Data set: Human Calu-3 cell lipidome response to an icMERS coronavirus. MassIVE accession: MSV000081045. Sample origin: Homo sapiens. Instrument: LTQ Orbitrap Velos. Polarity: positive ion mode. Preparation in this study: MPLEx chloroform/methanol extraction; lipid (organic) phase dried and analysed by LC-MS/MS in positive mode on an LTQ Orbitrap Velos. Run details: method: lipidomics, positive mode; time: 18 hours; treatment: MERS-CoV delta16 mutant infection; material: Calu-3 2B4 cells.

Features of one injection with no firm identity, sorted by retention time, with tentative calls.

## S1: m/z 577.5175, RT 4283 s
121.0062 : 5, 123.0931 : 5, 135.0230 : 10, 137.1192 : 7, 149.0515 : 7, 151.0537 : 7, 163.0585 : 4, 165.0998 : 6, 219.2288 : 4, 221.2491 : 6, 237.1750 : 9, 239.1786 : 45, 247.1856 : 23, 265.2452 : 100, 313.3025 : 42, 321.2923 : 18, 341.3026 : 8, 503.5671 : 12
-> Composition C37H69O4+; not identified further. This scan alone may not settle the call. Much of the strong signal is not assigned to this ion.

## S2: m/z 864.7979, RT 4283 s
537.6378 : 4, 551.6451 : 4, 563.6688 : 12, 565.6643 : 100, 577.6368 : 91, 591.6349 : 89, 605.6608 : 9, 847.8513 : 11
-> Ion formula probably C54H106NO6+. This scan alone may not settle the call.

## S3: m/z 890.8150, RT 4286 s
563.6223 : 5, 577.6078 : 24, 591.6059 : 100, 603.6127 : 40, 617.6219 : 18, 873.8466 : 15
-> Likely formula C56H104O6 ([M+NH4]+, ion C56H108NO6+).

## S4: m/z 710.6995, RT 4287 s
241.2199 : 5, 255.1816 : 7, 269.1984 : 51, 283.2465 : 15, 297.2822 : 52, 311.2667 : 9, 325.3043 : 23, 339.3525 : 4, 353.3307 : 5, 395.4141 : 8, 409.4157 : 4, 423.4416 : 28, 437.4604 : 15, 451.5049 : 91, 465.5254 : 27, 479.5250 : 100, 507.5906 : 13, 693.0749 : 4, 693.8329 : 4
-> Ion formula probably C45H92NO4+. This scan alone may not settle the call.

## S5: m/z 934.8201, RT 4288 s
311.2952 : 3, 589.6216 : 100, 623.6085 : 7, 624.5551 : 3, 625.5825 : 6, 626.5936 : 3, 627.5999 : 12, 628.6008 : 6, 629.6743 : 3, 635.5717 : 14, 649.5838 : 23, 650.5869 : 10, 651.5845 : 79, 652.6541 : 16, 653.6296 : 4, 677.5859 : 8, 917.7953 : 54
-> Ion formula probably C61H108NO5+. This scan alone may not settle the call.

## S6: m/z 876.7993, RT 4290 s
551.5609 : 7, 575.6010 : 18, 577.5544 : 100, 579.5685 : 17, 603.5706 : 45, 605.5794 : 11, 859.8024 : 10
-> Fragment formulas: 603.5706 C40H75O3+, 579.5685 C38H75O3+, 577.5544 C38H73O3+. Ion formula probably C55H106NO6+.

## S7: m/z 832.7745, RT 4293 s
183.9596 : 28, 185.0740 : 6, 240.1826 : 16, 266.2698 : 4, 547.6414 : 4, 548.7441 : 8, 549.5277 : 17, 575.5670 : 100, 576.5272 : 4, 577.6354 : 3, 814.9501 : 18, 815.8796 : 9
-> Ion formula probably C53H102NO5+. This scan alone may not settle the call.

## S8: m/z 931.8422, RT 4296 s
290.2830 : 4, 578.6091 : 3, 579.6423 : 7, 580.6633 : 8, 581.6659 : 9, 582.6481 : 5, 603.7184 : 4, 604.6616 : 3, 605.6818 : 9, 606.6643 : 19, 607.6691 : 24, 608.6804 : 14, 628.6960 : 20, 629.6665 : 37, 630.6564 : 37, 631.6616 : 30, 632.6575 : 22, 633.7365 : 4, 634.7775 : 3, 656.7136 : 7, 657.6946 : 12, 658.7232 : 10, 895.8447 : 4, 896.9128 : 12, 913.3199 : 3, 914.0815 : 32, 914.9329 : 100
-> Ion formula probably C58H111N2O6+. This ion alone may not settle the call.
